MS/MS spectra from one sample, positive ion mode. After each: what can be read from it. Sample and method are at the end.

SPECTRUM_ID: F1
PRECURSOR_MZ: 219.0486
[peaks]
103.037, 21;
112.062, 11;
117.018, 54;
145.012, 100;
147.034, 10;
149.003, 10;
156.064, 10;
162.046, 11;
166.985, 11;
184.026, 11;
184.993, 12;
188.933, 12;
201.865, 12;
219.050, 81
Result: Candidate ion formulas, none certain: C8H11O7+ (29% of fragment height). By mass alone: 103.037 C4H7O3+. Eluted at 52 s.

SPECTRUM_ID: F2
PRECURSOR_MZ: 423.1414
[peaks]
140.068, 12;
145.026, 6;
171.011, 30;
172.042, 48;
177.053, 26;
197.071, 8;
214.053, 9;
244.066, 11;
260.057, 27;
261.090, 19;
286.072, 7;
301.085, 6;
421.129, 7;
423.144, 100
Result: Neutral losses: C6H10O5 to 261.090. Eluted at 41 s.

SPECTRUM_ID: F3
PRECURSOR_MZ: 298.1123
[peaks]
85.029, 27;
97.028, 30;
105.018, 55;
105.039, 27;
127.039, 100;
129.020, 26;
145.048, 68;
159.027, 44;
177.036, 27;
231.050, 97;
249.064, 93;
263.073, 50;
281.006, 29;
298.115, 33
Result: Ion formula probably C10H20NO9+. Eluted at 33 s.
Peak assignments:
- 85.029: C4H5O2+
- 97.028: C5H5O2+
- 105.018: C3H5O4+ (C7H15NO5 lost)
- 127.039: C6H7O3+ (C4H13NO6 lost)
- 145.048: C6H9O4+ (C4H11NO5 lost)
- 159.027: C6H7O5+ (C4H13NO4 lost)
- 231.050: C9H11O7+ (CH9NO2 lost)
- 263.073: C10H15O8+ (H2O + NH3 lost)
- 298.115: precursor

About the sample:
Organism or sample type: Citrus sinensis
Instrument: maXis 4G
Preparation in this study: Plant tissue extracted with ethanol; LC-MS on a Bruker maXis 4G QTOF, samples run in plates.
Hlb disease rating: 5
Genotype: rootstock: Swingle
Strain: Valencia
Material: Budwood
Study: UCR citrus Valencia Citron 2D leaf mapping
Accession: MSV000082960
